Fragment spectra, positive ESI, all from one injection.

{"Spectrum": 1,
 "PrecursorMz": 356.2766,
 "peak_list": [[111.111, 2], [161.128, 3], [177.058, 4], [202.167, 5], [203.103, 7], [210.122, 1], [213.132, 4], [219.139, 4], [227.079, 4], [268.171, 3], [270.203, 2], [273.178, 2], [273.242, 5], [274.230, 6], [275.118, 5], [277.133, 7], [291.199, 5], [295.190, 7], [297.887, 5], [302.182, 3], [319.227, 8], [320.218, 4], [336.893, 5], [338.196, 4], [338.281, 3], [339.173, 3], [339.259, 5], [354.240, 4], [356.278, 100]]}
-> Ion formula probably C20H38NO4+. This scan alone may not settle the call. Observed at 254 s.

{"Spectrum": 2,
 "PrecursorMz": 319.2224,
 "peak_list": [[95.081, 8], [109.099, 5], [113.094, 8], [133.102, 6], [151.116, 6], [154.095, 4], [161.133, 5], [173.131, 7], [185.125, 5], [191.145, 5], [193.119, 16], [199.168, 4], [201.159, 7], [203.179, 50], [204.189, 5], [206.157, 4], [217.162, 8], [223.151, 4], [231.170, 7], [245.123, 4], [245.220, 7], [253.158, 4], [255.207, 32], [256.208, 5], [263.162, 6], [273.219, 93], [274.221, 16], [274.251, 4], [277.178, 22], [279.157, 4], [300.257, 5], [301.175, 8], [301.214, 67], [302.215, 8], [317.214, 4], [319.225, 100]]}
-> C20H31O3+; most likely C20H30O3 as [M+H]+. No structure assigned. This scan alone may not settle the call. Confidence 0.83. Observed at 255 s.
Chance of each structure for C20H30O3 [M+H]+: 21% Isosteviol, CC12CCC3C(CCC4C(C)(C(=O)O)CCCC34C)(CC1=O)C2; 79% not listed
Peaks: 113.094: C7H13O+; 133.102: C10H13+; 161.133: C12H17+; 173.131: C13H17+; 199.168: C12H23O2+; 203.179: C15H23+; 253.158: C18H21O+; 263.162: C16H23O3+; 273.219: C19H29O+; 277.178: C17H25O3+; 301.214: C20H29O2+; 319.225: C20H31O3+ (precursor)

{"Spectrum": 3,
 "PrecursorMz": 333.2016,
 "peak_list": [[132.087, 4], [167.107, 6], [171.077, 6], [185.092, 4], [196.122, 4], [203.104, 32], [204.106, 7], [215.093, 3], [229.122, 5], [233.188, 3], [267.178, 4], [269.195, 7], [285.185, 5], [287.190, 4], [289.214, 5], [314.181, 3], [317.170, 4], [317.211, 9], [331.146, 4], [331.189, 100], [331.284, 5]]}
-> Ion formula C20H29O4+; adduct and structure open. This scan alone may not settle the call. Observed at 260 s.

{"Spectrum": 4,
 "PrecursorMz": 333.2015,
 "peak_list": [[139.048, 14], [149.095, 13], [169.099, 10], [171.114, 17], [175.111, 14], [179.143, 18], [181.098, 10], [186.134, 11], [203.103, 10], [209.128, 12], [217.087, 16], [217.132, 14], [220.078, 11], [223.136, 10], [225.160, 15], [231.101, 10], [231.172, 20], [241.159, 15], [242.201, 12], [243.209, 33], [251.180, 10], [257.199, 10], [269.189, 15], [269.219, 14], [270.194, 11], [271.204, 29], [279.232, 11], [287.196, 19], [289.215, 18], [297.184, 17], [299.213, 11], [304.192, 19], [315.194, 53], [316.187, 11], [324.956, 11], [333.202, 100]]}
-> Ion formula probably C20H29O4+. This scan alone may not settle the call. Confidence 0.88. Observed at 259 s.
Chance of each structure for C20H28O4 [M+H]+: 19% Marrubiin, CC1CC2OC(=O)C3(C)CCCC(C)(C23)C1(O)CCc1ccoc1; 3% C=C1CC23CCC4OC(C)(C)C(=O)CCC4(C)C2CC1C(O)C3=O; 78% not listed
Peaks: 149.095: C10H13O+; 169.099: C13H13+; 175.111: C12H15O+; 179.143: C12H19O+; 217.087: C13H13O3+; 231.101: C14H15O3+; 231.172: C16H23O+; 241.159: C17H21O+; 243.209: C18H27+; 251.180: C19H23+; 269.189: C19H25O+; 271.204: C19H27O+; 289.215: C19H29O2+; 297.184: C20H25O2+; 315.194: C20H27O3+; 333.202: C20H29O4+ (precursor)

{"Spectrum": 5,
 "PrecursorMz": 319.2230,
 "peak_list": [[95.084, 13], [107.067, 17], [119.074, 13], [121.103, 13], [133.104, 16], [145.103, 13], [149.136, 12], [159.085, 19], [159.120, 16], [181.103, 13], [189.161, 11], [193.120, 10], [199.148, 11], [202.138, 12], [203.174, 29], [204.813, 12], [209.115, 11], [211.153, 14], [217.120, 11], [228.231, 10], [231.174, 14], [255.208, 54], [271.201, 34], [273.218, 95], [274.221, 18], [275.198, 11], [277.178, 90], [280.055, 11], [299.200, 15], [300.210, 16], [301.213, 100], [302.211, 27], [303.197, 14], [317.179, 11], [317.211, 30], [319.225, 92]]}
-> Ion formula C20H31O3+; adduct and structure open. This scan alone may not settle the call. Confidence 0.97. Observed at 257 s.
Chance of each structure for C20H30O3 [M+H]+: 22% Isosteviol, CC12CCC3C(CCC4C(C)(C(=O)O)CCCC34C)(CC1=O)C2; 3% Steviol, C=C1CC23CCC4C(C)(C(=O)O)CCCC4(C)C2CCC1(O)C3; 75% not listed
Peaks: 95.084: C7H11+; 145.103: C11H13+; 193.120: C12H17O2+; 199.148: C15H19+; 209.115: C12H17O3+; 217.120: C14H17O2+; 231.174: C16H23O+; 255.208: C19H27+; 273.218: C19H29O+; 275.198: C18H27O2+; 277.178: C17H25O3+; 301.213: C20H29O2+; 303.197: C19H27O3+; 319.225: C20H31O3+ (precursor)

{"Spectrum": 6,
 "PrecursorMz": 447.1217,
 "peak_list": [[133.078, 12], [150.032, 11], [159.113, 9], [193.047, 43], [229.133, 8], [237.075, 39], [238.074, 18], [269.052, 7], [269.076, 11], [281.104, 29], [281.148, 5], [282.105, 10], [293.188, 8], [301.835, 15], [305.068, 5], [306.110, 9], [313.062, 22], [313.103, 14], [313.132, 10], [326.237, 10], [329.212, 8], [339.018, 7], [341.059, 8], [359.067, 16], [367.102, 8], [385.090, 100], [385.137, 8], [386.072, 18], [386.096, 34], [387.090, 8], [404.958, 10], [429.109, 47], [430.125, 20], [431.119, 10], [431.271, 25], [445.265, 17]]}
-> Candidate ion formulas, none certain: C17H23N2O12+ (score 0.20, explains 79%). Mass differences fit H2O to 429.109. Observed at 253 s.

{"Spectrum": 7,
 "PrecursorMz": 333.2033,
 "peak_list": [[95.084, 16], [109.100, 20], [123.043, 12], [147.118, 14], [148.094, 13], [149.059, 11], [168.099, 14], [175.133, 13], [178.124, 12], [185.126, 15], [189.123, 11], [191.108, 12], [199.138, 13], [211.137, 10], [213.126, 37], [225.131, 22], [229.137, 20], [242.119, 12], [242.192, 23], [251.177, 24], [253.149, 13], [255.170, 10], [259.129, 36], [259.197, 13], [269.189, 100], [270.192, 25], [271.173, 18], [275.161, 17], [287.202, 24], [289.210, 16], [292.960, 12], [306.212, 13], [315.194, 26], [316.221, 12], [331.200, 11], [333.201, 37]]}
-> Ion formula probably C20H29O4+. Observed at 252 s.

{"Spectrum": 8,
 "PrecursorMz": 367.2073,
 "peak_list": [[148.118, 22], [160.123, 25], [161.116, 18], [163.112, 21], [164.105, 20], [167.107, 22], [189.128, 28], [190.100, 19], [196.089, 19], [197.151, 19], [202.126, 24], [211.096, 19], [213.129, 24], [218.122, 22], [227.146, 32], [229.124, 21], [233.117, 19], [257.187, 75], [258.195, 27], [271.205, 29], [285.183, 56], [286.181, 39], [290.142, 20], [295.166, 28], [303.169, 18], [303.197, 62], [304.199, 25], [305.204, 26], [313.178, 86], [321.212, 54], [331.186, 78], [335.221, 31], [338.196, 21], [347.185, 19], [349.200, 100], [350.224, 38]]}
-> Ion formula probably C20H31O6+. This scan alone may not settle the call. Confidence 0.80. Observed at 259 s.
Peaks: 161.116: C8H17O3+; 163.112: C11H15O+; 167.107: C10H15O2+; 189.128: C13H17O+; 211.096: C11H15O4+; 233.117: C14H17O3+; 257.187: C18H25O+; 271.205: C19H27O+; 285.183: C19H25O2+; 295.166: C20H23O2+; 303.197: C19H27O3+; 313.178: C20H25O3+; 349.200: C20H29O5+

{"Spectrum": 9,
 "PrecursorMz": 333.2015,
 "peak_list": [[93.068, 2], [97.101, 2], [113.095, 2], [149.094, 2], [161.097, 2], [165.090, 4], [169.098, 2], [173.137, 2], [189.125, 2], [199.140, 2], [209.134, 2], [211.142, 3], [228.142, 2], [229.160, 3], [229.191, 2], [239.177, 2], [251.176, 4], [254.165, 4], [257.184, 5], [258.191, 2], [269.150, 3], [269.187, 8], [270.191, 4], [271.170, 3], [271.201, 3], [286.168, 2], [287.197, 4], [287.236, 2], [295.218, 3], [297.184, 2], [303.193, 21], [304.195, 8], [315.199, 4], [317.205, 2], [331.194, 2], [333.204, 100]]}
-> Ion formula C20H29O4+; adduct and structure open. This scan alone may not settle the call. Confidence 0.93. Observed at 265 s.
Chance of each structure for C20H28O4 [M+H]+: 20% Marrubiin, CC1CC2OC(=O)C3(C)CCCC(C)(C23)C1(O)CCc1ccoc1; 80% not listed
Peaks: 97.101: C7H13+; 113.095: C7H13O+; 149.094: C10H13O+; 161.097: C11H13O+; 165.090: C10H13O2+; 189.125: C13H17O+; 229.160: C16H21O+; 239.177: C18H23+; 251.176: C19H23+; 269.150: C18H21O2+; 269.187: C19H25O+; 271.170: C18H23O2+; 287.197: C19H27O2+; 297.184: C20H25O2+; 303.193: C19H27O3+; 333.204: C20H29O4+ (precursor)

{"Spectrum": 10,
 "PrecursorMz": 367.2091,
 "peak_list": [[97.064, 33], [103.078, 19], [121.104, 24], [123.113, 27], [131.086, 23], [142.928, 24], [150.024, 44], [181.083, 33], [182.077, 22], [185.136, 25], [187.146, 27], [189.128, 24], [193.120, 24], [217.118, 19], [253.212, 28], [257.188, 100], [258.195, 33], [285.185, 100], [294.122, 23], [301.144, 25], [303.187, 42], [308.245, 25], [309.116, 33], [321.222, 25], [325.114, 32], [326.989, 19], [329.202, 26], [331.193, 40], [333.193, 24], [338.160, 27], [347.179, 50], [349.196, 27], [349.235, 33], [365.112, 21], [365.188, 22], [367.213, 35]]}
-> Ion formula probably C20H31O6+. This scan alone may not settle the call. Much of the strong signal is not assigned to this ion. Observed at 254 s.

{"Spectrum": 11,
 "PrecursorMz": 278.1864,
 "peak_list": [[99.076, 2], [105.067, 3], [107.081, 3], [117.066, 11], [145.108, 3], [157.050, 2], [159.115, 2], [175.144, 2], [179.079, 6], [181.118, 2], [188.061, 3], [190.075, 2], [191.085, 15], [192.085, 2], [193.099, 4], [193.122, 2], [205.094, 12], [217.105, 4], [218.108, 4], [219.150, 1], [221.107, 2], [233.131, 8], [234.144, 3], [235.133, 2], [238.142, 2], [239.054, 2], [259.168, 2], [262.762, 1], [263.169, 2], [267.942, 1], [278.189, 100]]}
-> Ion formula probably C15H24N3O2+. Observed at 249 s.

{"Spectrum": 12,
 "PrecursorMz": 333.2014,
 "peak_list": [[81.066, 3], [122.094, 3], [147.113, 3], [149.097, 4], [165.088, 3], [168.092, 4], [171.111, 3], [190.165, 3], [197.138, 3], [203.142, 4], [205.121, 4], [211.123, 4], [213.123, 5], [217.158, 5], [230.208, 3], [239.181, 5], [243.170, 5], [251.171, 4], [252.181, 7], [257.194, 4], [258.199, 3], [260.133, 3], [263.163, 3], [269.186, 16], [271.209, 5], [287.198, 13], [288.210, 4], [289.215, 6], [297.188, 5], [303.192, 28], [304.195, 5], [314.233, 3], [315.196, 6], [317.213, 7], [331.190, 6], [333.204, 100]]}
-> Ion formula probably C20H29O4+. This scan alone may not settle the call. Confidence 0.90. Observed at 264 s.
Peaks: 149.097: C10H13O+; 203.142: C14H19O+; 205.121: C13H17O2+; 217.158: C15H21O+; 239.181: C18H23+; 263.163: C16H23O3+; 269.186: C19H25O+; 287.198: C19H27O2+; 289.215: C19H29O2+; 303.192: C19H27O3+; 315.196: C20H27O3+; 333.204: C20H29O4+ (precursor)

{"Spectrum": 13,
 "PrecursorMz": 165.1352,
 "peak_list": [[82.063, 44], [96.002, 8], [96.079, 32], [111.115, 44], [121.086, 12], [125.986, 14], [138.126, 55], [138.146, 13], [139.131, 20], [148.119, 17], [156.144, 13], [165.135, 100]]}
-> Mass differences fit HCN to 138.126. Fragments with one fitting formula: 111.115 C8H15+. Observed at 260 s.

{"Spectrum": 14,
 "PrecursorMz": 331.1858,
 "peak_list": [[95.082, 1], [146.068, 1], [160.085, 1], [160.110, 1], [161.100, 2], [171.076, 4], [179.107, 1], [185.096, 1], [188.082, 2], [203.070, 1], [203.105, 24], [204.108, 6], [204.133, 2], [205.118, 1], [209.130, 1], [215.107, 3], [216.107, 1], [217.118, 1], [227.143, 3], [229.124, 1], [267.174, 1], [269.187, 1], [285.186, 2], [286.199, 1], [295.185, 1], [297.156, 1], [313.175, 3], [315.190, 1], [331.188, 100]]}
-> C20H27O4+; most likely C20H26O4 as [M+H]+. No structure assigned. This scan alone may not settle the call. Confidence 0.75. Observed at 261 s.
Peaks: 185.096: C13H13O+; 203.070: C12H11O3+; 203.105: C13H15O2+; 209.130: C16H17+; 215.107: C14H15O2+; 227.143: C16H19O+; 267.174: C19H23O+; 269.187: C19H25O+; 285.186: C19H25O2+; 331.188: C20H27O4+ (precursor)

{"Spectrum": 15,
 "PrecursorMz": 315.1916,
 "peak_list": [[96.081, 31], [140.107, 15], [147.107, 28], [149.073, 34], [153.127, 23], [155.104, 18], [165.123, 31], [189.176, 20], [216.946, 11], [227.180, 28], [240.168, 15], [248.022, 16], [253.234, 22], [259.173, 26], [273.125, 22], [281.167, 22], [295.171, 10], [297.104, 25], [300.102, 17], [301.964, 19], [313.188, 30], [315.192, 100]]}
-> Ion formula probably C20H27O3+. This scan alone may not settle the call. Much of the strong signal is not assigned to this ion. Observed at 250 s.

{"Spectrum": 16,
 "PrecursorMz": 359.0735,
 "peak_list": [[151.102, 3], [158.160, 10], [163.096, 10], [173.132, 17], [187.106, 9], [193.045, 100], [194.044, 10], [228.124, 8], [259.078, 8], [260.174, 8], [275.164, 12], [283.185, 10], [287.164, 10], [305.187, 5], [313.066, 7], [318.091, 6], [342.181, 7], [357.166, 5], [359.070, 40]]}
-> Ion formula probably C18H15O8+. This scan alone may not settle the call. Much of the strong signal is not assigned to this ion. Observed at 250 s.

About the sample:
Sample origin: Homo sapiens
MS platform: maXis
Preparation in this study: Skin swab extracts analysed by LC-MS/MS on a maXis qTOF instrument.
Sample metadata: material: skin swab extract
Project: skin swabs
